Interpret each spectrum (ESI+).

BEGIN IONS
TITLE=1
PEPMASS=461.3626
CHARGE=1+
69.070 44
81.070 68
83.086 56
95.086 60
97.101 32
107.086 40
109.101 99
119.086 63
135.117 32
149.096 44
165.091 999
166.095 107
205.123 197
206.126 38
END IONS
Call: [M+H]+ of C29H48O4; a weak lead is 13'-carboxy-alpha-tocopherol, Cc1c(C)c2c(c(C)c1O)CCC(C)(CCCC(C)CCCC(C)CCCC(C)C(=O)O)O2 or something close to it. Class: Prenol lipids. tR 5.1 min.
Assigned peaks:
  m/z 69.070 C5H9+
  m/z 81.070 C6H9+
  m/z 83.086 C6H11+
  m/z 95.086 C7H11+
  m/z 109.101 C8H13+
  m/z 119.086 C9H11+
  m/z 149.096 C10H13O+
  m/z 165.091 C10H13O2+
  m/z 205.123 C13H17O2+
Chance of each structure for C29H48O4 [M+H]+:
  13'-carboxy-alpha-tocopherol, Cc1c(C)c2c(c(C)c1O)CCC(C)(CCCC(C)CCCC(C)CCCC(C)C(=O)O)O2: 0.52
  not listed: 0.48

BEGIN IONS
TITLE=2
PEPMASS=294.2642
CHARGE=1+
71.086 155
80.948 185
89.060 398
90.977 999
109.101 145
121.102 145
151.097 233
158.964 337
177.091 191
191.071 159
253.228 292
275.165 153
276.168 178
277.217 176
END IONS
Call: The ion is C15H36NO4+. This scan alone may not settle the call. Much of the strong signal is not assigned to this ion. tR 5.1 min.

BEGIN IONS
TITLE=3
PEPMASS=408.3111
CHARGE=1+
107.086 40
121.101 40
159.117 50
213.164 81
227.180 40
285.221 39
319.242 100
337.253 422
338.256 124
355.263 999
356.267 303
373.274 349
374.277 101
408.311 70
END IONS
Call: [M+NH4]+ of C24H38O4; a weak lead is 7alpha-hydroxy-3-oxo-5beta-cholan-24-oate, CC(CCC(=O)O)C1CCC2C3C(O)CC4CC(=O)CCC4(C)C3CCC12C or something close to it. Class: Steroids and steroid derivatives. tR 5.0 min.
Assigned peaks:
  m/z 107.086 C8H11+
  m/z 159.117 C12H15+
  m/z 213.164 C16H21+ loss of C8H21NO4
  m/z 319.242 C24H31+ loss of H11NO4
  m/z 337.253 C24H33O+ loss of H9NO3
  m/z 355.263 C24H35O2+ loss of 2 H2O + NH3
  m/z 373.274 C24H37O3+ loss of H2O + NH3
  m/z 408.311 precursor
Chance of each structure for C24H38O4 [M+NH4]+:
  Apocholic acid, CC(CCC(=O)O)C1CCC2=C3CCC4CC(O)CCC4(C)C3CC(O)C21C: 0.30
  7alpha-hydroxy-3-oxo-5beta-cholan-24-oate, CC(CCC(=O)O)C1CCC2C3C(O)CC4CC(=O)CCC4(C)C3CCC12C: 0.12
  not listed: 0.58

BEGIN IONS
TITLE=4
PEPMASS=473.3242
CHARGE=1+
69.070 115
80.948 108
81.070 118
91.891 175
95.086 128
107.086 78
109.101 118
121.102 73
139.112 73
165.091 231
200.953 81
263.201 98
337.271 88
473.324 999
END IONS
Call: Likely formula C27H46O5 ([M+Na]+, ion C27H46NaO5+). This scan alone may not settle the call. tR 5.2 min.
Assigned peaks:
  m/z 69.070 C5H9+
  m/z 81.070 C6H9+
  m/z 95.086 C7H11+
  m/z 107.086 C8H11+
  m/z 109.101 C8H13+
  m/z 121.102 C9H13+
  m/z 139.112 C9H15O+
  m/z 165.091 C10H13O2+
  m/z 263.201 C17H27O2+
  m/z 337.271 C19H38NaO3+ loss of C8H8O2
  m/z 473.324 precursor

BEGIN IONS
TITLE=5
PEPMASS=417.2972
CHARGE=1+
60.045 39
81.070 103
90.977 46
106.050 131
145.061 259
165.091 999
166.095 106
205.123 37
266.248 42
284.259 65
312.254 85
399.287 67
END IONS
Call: Tentative composition C21H41N2O6+. This scan alone may not settle the call. tR 5.1 min.
Assigned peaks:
  m/z 81.070 C6H9+
  m/z 106.050 C3H8NO3+
  m/z 145.061 C5H9N2O3+
  m/z 165.091 C10H13O2+
  m/z 266.248 C17H32NO+ loss of C4H9NO5
  m/z 284.259 C17H34NO2+ loss of C4H7NO4
  m/z 312.254 C18H34NO3+ loss of C3H7NO3
  m/z 399.287 C21H39N2O5+ loss of H2O
Chance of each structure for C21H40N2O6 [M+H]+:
  CCCCCCCCCCCCCC(O)CC(=O)NCC(=O)NC(CO)C(=O)O (in silico): 0.07
  CC(C)CCCCCCCCCCC(O)CC(=O)NCC(=O)NC(CO)C(=O)O (in silico): 0.03
  not listed: 0.90

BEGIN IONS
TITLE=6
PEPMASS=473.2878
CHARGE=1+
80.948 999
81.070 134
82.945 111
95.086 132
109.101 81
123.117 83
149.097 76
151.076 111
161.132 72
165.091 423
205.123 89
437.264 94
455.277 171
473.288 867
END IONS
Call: Tentative composition C26H42NaO6+. tR 4.9 min.

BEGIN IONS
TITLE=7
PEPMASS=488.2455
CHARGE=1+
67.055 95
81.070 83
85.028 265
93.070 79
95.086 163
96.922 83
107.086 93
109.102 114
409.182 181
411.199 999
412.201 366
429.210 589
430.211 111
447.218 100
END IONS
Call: By mass alone: 109.102 C8H13+, 107.086 C8H11+, 95.086 C7H11+, 93.070 C7H9+, 85.028 C4H5O2+, 81.070 C6H9+, 67.055 C5H7+. No confident formula. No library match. tR 5.0 min.

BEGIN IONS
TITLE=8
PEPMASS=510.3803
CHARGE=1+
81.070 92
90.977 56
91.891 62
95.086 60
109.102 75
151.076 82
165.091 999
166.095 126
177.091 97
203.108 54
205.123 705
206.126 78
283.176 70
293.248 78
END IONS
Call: Likely formula C29H48O6 ([M+NH4]+, ion C29H52NO6+). This scan alone may not settle the call. tR 5.1 min.
Assigned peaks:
  m/z 81.070 C6H9+
  m/z 95.086 C7H11+
  m/z 109.102 C8H13+
  m/z 151.076 C9H11O2+
  m/z 165.091 C10H13O2+
  m/z 177.091 C11H13O2+
  m/z 203.108 C13H15O2+
  m/z 205.123 C13H17O2+
  m/z 293.248 C19H33O2+

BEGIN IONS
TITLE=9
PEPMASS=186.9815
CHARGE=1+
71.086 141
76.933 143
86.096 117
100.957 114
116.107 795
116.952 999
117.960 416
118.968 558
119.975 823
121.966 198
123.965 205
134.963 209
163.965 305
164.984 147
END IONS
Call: Reads as inorganic or metal-containing ion. tR 4.9 min.

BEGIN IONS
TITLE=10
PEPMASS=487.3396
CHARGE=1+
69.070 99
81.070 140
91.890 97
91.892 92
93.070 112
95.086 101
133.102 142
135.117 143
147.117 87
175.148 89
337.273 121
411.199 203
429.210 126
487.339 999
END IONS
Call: Tentative composition C28H48NaO5+. This ion alone may not settle the call. tR 4.9 min.
Assigned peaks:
  m/z 69.070 C5H9+
  m/z 81.070 C6H9+
  m/z 93.070 C7H9+
  m/z 95.086 C7H11+
  m/z 133.102 C10H13+
  m/z 135.117 C10H15+
  m/z 147.117 C11H15+
  m/z 175.148 C13H19+
  m/z 337.273 C21H37O3+ loss of C7H11NaO2
  m/z 487.339 precursor

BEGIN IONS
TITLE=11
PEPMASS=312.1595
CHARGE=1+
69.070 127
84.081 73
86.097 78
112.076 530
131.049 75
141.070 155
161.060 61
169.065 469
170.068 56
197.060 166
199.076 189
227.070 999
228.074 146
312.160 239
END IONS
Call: [M+H]+ of C19H21NO3, probably Piperettine, O=C(C=CC=CC=Cc1ccc2c(c1)OCO2)N1CCCCC1. Class: Benzodioxoles. tR 5.0 min.
Assigned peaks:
  m/z 69.070 C5H9+
  m/z 84.081 C5H10N+ tetrahydropyridinium (piperidine type)
  m/z 86.097 C5H12N+ (piece *N1CCCCC1)
  m/z 112.076 C6H10NO+ (piece *C(=O)N1CCCCC1)
  m/z 131.049 C9H7O+ loss of C10H15NO2
  m/z 141.070 C11H9+ loss of C8H13NO3
  m/z 161.060 C10H9O2+ loss of C9H13NO
  m/z 169.065 C12H9O+ loss of C7H13NO2
  m/z 197.060 C13H9O2+ loss of C6H13NO
  m/z 199.076 C13H11O2+ (piece *C=CC=CC=Cc1ccc2c(c1)OCO2)
  m/z 227.070 C14H11O3+ (piece *C(=O)C=CC=CC=Cc1ccc2c(c1)OCO2)
  m/z 312.160 precursor
Chance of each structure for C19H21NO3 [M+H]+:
  Piperettine, O=C(C=CC=CC=Cc1ccc2c(c1)OCO2)N1CCCCC1: 0.72
  not listed: 0.28

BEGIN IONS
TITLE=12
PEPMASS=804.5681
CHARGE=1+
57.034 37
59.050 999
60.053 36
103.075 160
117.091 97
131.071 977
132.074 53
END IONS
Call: Tentative composition C39H82NO15+. tR 5.2 min.
Assigned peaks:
  m/z 59.050 C3H7O+
  m/z 103.075 C5H11O2+
  m/z 117.091 C6H13O2+
  m/z 131.071 C6H11O3+
Chance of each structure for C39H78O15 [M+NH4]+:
  CC(O)COC(C)COC(C)COC(C)COC(C)COC(C)COC(C)COC(C)COC(C)COC(C)COC(C)COC(C)COC(C)C(=O)O (in silico): 0.11
  CC(O)COC(C)COC(C)COC(C)COC(C)COC(C)COC(C)COC(C)COC(C)COC(C)COC(C)COC(C)COCCC(=O)O: 0.06
  not listed: 0.83

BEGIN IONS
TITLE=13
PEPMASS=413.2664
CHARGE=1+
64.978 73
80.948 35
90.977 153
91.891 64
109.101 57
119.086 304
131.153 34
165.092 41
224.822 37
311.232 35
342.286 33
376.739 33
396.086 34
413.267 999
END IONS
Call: Tentative composition C24H38NaO4+. This scan alone may not settle the call. tR 5.2 min.

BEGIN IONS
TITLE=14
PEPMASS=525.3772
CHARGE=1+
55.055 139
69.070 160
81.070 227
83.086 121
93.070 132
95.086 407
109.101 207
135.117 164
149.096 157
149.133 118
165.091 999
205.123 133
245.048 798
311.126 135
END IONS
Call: Tentative composition C30H53O7+. This scan alone may not settle the call. tR 5.2 min.
Assigned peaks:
  m/z 55.055 C4H7+
  m/z 69.070 C5H9+
  m/z 81.070 C6H9+
  m/z 83.086 C6H11+
  m/z 93.070 C7H9+
  m/z 95.086 C7H11+
  m/z 109.101 C8H13+
  m/z 135.117 C10H15+
  m/z 149.096 C10H13O+
  m/z 149.133 C11H17+
  m/z 165.091 C10H13O2+
  m/z 205.123 C13H17O2+

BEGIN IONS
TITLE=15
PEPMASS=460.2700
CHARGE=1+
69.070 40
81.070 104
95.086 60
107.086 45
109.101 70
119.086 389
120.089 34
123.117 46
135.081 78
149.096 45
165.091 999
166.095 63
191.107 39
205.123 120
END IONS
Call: Tentative composition C26H38NO6+. The call may need more than this one scan. tR 4.8 min.
Assigned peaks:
  m/z 81.070 C6H9+
  m/z 95.086 C7H11+
  m/z 107.086 C8H11+
  m/z 109.101 C8H13+
  m/z 119.086 C9H11+
  m/z 123.117 C9H15+
  m/z 135.081 C9H11O+
  m/z 149.096 C10H13O+
  m/z 165.091 C10H13O2+
  m/z 205.123 C13H17O2+

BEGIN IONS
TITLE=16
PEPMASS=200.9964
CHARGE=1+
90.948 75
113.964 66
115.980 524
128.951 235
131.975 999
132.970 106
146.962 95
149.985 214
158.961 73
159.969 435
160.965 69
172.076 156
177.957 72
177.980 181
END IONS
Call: Reads as inorganic or metal-containing ion. tR 5.1 min.

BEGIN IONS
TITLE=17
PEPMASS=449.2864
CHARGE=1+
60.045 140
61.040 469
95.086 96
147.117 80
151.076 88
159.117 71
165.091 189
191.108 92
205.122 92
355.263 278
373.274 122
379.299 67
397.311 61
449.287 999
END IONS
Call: Tentative composition C24H42NaO6+. This scan alone may not settle the call. tR 5.0 min.
Assigned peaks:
  m/z 95.086 C7H11+
  m/z 147.117 C11H15+
  m/z 151.076 C9H11O2+
  m/z 159.117 C12H15+
  m/z 165.091 C10H13O2+
  m/z 191.108 C12H15O2+
  m/z 205.122 C13H17O2+
  m/z 355.263 C24H35O2+ loss of H7NaO4
  m/z 373.274 C24H37O3+ loss of H5NaO3
  m/z 449.287 precursor

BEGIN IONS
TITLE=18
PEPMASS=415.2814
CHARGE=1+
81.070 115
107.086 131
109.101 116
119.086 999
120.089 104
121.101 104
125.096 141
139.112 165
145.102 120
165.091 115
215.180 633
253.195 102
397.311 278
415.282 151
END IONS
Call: Tentative composition C24H40NaO4+. tR 5.0 min.
Assigned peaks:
  m/z 81.070 C6H9+
  m/z 107.086 C8H11+
  m/z 109.101 C8H13+
  m/z 119.086 C9H11+
  m/z 121.101 C9H13+
  m/z 125.096 C8H13O+
  m/z 139.112 C9H15O+
  m/z 145.102 C11H13+
  m/z 165.091 C10H13O2+
  m/z 215.180 C16H23+
  m/z 415.282 precursor
Chance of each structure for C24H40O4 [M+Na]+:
  Deoxycholic acid, CC(CCC(=O)O)C1CCC2C3CCC4CC(O)CCC4(C)C3CC(O)C12C: 0.10
  ChenoDeoxyCholic acid, CC(CCC(=O)O)C1CCC2C3C(O)CC4CC(O)CCC4(C)C3CCC12C: 0.10
  Hyodeoxycholic acid, CC(CCC(=O)O)C1CCC2C3CC(O)C4CC(O)CCC4(C)C3CCC12C: 0.05
  CC(CCC(=O)O)C1CCC2C3CCC4CC(O)CCC4(C)C3C(O)CC12C: 0.04
  Isodeoxycholic acid, CC(CCC(=O)O)C1CCC2C3C(O)CC4CCCCC4(C)C3CC(O)C12C: 0.03
  not listed: 0.68

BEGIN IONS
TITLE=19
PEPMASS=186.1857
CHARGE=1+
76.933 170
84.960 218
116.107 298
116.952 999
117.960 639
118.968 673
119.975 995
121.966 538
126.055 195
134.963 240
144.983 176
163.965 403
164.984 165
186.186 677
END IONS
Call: Likely formula C11H23NO ([M+H]+, ion C11H24NO+). Much of the strong signal is not assigned to this ion. tR 4.9 min.

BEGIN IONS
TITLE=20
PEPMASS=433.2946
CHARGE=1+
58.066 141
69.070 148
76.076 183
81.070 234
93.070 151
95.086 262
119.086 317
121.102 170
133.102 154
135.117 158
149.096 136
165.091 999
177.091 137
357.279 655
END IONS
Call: Tentative composition C26H41O5+. tR 4.9 min.
Assigned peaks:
  m/z 69.070 C5H9+
  m/z 81.070 C6H9+
  m/z 93.070 C7H9+
  m/z 95.086 C7H11+
  m/z 119.086 C9H11+
  m/z 121.102 C9H13+
  m/z 133.102 C10H13+
  m/z 135.117 C10H15+
  m/z 149.096 C10H13O+
  m/z 165.091 C10H13O2+
  m/z 177.091 C11H13O2+
  m/z 357.279 C24H37O2+ loss of C2H4O3

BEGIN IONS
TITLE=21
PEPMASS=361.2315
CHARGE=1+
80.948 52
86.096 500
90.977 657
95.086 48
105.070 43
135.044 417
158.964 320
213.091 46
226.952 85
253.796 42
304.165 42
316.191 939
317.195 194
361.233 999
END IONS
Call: By mass alone: 95.086 C7H11+, 86.096 C5H12N+. Commonly read as 86.096 (leucine or isoleucine immonium), though other structures fit. No confident formula. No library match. tR 5.1 min.

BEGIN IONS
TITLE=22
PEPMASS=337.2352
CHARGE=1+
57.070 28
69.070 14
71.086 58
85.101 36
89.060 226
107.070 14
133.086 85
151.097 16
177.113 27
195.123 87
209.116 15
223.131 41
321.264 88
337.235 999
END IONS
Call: Likely formula C18H34O4 ([M+Na]+, ion C18H34NaO4+). This ion alone may not settle the call. tR 5.1 min.
Assigned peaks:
  m/z 57.070 C4H9+
  m/z 69.070 C5H9+
  m/z 71.086 C5H11+
  m/z 85.101 C6H13+
  m/z 107.070 C4H11O3+
  m/z 151.097 C6H15O4+ loss of C12H19Na
  m/z 209.116 C10H18NaO3+ loss of C8H16O
  m/z 223.131 C11H20NaO3+ loss of C7H14O
  m/z 337.235 precursor

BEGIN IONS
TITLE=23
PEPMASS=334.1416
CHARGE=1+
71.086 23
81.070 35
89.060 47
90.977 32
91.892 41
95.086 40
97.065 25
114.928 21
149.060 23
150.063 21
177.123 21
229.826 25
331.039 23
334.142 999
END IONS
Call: The ion is C19H21NNaO3+. This ion alone may not settle the call. tR 5.1 min.

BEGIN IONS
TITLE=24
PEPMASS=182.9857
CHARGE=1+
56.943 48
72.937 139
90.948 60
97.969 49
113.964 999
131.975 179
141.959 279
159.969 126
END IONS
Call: Reads as inorganic or metal-containing ion. tR 5.1 min.

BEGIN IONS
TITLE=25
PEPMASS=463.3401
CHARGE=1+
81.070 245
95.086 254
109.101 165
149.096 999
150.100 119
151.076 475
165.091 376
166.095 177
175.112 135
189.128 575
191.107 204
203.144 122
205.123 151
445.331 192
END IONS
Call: Tentative composition C28H47O5+. This scan alone may not settle the call. tR 5.0 min.
Assigned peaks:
  m/z 81.070 C6H9+
  m/z 95.086 C7H11+
  m/z 109.101 C8H13+
  m/z 149.096 C10H13O+
  m/z 151.076 C9H11O2+
  m/z 165.091 C10H13O2+
  m/z 175.112 C12H15O+
  m/z 189.128 C13H17O+
  m/z 191.107 C12H15O2+
  m/z 203.144 C14H19O+
  m/z 205.123 C13H17O2+
  m/z 445.331 C28H45O4+ loss of H2O

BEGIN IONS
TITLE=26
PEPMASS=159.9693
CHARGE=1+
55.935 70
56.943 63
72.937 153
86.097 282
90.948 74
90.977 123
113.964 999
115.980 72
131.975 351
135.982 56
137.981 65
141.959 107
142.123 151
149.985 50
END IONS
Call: Reads as inorganic or metal-containing ion. tR 4.9 min.

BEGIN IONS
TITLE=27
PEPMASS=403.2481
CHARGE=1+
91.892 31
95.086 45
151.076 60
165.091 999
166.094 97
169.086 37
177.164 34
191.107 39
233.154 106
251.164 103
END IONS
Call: Likely formula C24H34O5 ([M+H]+, ion C24H35O5+). tR 5.2 min.
Assigned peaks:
  m/z 95.086 C7H11+
  m/z 151.076 C9H11O2+
  m/z 165.091 C10H13O2+
  m/z 233.154 C15H21O2+ loss of C9H14O3
  m/z 251.164 C15H23O3+ loss of C9H12O2

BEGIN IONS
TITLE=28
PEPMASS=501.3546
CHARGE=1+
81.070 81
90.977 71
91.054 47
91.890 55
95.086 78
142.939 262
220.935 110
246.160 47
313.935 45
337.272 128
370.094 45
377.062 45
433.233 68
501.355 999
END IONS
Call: Tentative composition C29H50NaO5+. This ion alone may not settle the call. tR 4.8 min.

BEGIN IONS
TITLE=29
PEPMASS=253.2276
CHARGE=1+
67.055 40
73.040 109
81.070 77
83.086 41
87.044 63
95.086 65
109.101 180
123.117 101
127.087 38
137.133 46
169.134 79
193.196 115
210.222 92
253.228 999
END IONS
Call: Tentative composition C15H29N2O+. tR 5.1 min.
Assigned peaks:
  m/z 67.055 C5H7+ loss of C10H22N2O
  m/z 73.040 C2H5N2O+ loss of C13H24
  m/z 81.070 C6H9+ loss of C9H20N2O
  m/z 83.086 C6H11+ loss of C9H18N2O
  m/z 95.086 C7H11+ loss of C8H18N2O
  m/z 109.101 C8H13+ loss of C7H16N2O
  m/z 123.117 C9H15+ loss of C6H14N2O
  m/z 127.087 C6H11N2O+ loss of C9H18
  m/z 137.133 C10H17+ loss of C5H12N2O
  m/z 169.134 C9H17N2O+ loss of C6H12
  m/z 193.196 C14H25+ loss of CH4N2O
  m/z 210.222 C14H28N+ loss of HNCO
  m/z 253.228 precursor

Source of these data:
Source: Homo sapiens
Instrument: Q Exactive
Study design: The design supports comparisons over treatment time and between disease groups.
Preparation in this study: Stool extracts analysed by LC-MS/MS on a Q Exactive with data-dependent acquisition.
Run details: clinical group: Crohn's disease; material: feces; time: week 2
Project: Untargeted Metabolomics Samples UCSD
MassIVE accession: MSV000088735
